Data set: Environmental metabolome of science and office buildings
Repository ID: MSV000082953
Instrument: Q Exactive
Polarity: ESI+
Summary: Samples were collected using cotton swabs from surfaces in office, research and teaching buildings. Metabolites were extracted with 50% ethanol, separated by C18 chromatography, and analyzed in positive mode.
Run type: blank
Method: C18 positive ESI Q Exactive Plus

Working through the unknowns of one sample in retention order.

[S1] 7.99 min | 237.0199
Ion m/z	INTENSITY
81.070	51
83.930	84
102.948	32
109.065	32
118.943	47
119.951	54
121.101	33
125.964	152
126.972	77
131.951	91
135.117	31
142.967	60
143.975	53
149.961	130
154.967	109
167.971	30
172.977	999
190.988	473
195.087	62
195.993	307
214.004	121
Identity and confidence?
Reads as inorganic or metal-containing ion.

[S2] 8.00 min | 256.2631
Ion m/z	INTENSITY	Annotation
55.055	32	C4H7+
57.070	220	C4H9+ (loss of C12H25NO)
67.054	92	C5H7+ (loss of C11H27NO)
69.070	145	C5H9+ (loss of C11H25NO)
71.086	145	C5H11+ (loss of C11H23NO)
81.070	158	C6H9+ (loss of C10H25NO)
83.085	152	C6H11+ (loss of C10H23NO)
85.065	29	C5H9O+ (loss of C11H25N)
85.101	57	C6H13+ (loss of C10H21NO)
88.076	48	C4H10NO+ (loss of C12H24)
89.060	39
95.085	261	C7H11+ (loss of C9H23NO)
97.101	148	C7H13+ (loss of C9H21NO)
99.044	30
99.081	34	C6H11O+ (loss of C10H23N)
109.101	96	C8H13+ (loss of C8H21NO)
111.117	33	C8H15+ (loss of C8H19NO)
115.964	24
119.085	32
121.101	51	C9H13+ (loss of C7H21NO)
123.116	43	C9H15+ (loss of C7H19NO)
133.086	34
133.101	30
135.116	26	C10H15+ (loss of C6H19NO)
137.132	38	C10H17+ (loss of C6H17NO)
147.117	36
179.178	22
190.000	471
191.005	28
191.997	173
203.179	43
208.011	28
231.027	123
233.899	48
239.236	97	C16H31O+ (loss of NH3)
256.263	999	C16H34NO+ precursor
What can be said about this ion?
The ion is C16H34NO+.

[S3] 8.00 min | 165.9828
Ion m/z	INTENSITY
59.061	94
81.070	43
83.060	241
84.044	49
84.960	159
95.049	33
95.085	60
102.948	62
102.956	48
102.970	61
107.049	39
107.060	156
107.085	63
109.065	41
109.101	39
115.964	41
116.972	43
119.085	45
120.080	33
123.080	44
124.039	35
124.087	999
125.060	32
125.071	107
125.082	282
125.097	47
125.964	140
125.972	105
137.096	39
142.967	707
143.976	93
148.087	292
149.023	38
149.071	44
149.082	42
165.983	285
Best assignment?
No formula scored well. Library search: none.

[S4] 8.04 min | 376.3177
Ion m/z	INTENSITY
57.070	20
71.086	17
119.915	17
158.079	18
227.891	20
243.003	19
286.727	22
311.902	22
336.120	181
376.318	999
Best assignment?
The ion is C22H43NNaO2+. This ion alone may not settle the call.

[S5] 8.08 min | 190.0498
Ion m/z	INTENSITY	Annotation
107.060	31
121.966	61
148.086	86
149.023	999	C8H5O3+ (loss of C2H3N)
149.060	54
149.082	67
150.027	55
167.977	49
173.082	32
190.050	35	C10H8NO3+ precursor
Identity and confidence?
Ion formula probably C10H8NO3+. This ion alone may not settle the call.

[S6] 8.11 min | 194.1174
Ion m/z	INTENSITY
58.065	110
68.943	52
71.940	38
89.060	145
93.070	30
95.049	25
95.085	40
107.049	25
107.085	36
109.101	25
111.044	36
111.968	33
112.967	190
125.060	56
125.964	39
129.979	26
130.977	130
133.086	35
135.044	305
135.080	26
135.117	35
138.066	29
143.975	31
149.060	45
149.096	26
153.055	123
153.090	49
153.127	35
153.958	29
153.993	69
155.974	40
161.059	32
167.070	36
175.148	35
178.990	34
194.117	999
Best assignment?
C11H16NO2+; most likely C11H15NO2 as [M+H]+. No structure assigned.

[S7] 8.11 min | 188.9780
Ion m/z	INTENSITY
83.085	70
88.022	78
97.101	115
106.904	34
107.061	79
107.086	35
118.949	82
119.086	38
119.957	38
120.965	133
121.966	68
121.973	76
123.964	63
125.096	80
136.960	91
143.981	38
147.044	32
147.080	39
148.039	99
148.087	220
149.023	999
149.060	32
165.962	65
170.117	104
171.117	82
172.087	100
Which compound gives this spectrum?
Reads as inorganic or metal-containing ion. This scan alone may not settle the call.

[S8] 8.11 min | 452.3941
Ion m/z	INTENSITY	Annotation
57.070	258	C4H9+
69.070	33
71.086	222	C5H11+
73.065	38
85.101	149	C6H13+
89.060	999
95.085	36
97.101	32
107.070	36
130.086	33
133.086	450
145.122	47	C8H17O2+
151.096	33
163.132	32
177.112	63
213.090	30
239.148	169	C10H23O6+
244.740	31
435.369	132	C24H51O6+ (loss of NH3)
449.655	35
Identity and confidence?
[M+NH4]+ of C24H50O6; a weak lead is CCCCCCCCCCCCCCOCCOCCOCCOCCOCCO or something close to it.
Structure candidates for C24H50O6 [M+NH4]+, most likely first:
CCCCCCCCCCCCCCOCCOCCOCCOCCOCCO: 0.54
none of these: 0.46

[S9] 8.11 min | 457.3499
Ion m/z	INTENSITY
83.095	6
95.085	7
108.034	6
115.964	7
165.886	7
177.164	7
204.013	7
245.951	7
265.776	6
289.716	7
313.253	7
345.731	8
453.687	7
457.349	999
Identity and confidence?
The ion is C24H50NaO6+. This ion alone may not settle the call.

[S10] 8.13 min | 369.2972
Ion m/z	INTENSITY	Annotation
57.070	30	C4H9+
67.054	10	C5H7+
74.903	8
81.070	21	C6H9+
83.085	8	C6H11+
85.101	11	C6H13+
95.086	38	C7H11+
101.060	10	C5H9O2+
109.101	17	C8H13+
123.117	11	C9H15+
124.087	19
147.117	13	C11H15+
369.297	999	C20H42NaO4+ precursor
Which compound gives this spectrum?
[M+Na]+ of C20H42O4; a weak lead is 2-[2-(2-tetradecoxyethoxy)ethoxy]ethanol, CCCCCCCCCCCCCCOCCOCCOCCO or something close to it. This ion alone may not settle the call.

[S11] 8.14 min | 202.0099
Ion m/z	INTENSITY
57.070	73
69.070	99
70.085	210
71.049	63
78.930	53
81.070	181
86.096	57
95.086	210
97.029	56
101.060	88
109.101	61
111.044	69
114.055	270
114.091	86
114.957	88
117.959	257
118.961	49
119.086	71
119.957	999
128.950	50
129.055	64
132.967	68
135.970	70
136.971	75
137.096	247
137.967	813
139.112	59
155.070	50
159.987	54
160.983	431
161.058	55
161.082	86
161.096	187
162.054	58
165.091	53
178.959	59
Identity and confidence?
No formula scored well. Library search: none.

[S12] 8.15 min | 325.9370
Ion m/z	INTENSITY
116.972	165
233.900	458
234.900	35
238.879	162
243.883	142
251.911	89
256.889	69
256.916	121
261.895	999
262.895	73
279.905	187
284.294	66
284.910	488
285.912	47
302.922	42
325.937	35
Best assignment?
Reads as inorganic or metal-containing ion.

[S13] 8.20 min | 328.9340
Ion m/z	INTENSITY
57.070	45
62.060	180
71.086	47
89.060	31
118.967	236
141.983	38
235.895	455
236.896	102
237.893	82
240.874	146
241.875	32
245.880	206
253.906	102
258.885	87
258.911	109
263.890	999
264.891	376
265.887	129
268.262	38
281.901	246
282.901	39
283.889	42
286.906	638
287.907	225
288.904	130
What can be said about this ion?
Reads as inorganic or metal-containing ion.

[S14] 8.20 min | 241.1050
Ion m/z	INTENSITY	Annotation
57.070	57	C4H9+ (loss of C6H9NaO5)
67.054	45	C5H7+ (loss of C5H11NaO5)
69.070	47	C5H9+ (loss of C5H9NaO5)
71.049	34	C4H7O+ (loss of C6H11NaO4)
71.086	41	C5H11+ (loss of C5H7NaO5)
81.070	190	C6H9+ (loss of C4H9NaO5)
83.085	113	C6H11+ (loss of C4H7NaO5)
85.065	34	C5H9O+ (loss of C5H9NaO4)
93.070	49	C7H9+ (loss of C3H9NaO5)
95.050	33	C6H7O+ (loss of C4H11NaO4)
95.086	226	C7H11+ (loss of C3H7NaO5)
97.065	97	C6H9O+ (loss of C4H9NaO4)
97.101	107	C7H13+ (loss of C3H5NaO5)
99.044	127	C5H7O2+ (loss of C5H11NaO3)
107.086	51	C8H11+ (loss of C2H7NaO5)
109.101	115	C8H13+ (loss of C2H5NaO5)
111.044	45	C6H7O2+ (loss of C4H11NaO3)
119.085	33	C9H11+ (loss of CH7NaO5)
121.101	159	C9H13+ (loss of CH5NaO5)
123.080	38	C8H11O+ (loss of C2H7NaO4)
123.117	38	C9H15+ (loss of CH3NaO5)
125.096	39	C8H13O+ (loss of C2H5NaO4)
133.101	38
135.117	41
153.091	40	C9H13O2+ (loss of CH5NaO3)
155.070	36	C8H11O3+ (loss of C2H7NaO2)
173.986	33
177.091	38
181.050	104
181.086	49	C10H13O3+ (loss of H5NaO2)
195.122	35
200.200	665
218.982	81
223.133	34
223.170	51
241.104	999	C10H18NaO5+ precursor
Which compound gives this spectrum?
Ion formula probably C10H18NaO5+.

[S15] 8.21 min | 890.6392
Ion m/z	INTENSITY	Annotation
89.060	228	C4H9O2+
133.086	118	C6H13O3+
283.263	999	C18H35O2+
284.266	104
Which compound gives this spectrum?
[M+NH4]+ of C44H88O16; probably CCCCCCCCCCCCCCCC(=O)OCCOCCOCCOCCOCCOCCOCCOCCOCCOCCOCCOCCOCCOCCO or a near isomer.
Structure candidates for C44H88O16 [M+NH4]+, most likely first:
CCCCCCCCCCCCCCCC(=O)OCCOCCOCCOCCOCCOCCOCCOCCOCCOCCOCCOCCOCCOCCO: 0.73
none of these: 0.27

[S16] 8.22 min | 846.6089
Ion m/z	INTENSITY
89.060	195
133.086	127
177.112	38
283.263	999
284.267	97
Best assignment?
Fragments with one fitting formula: 133.086 C6H13O3+, 89.060 C4H9O2+. No formula scored well. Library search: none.
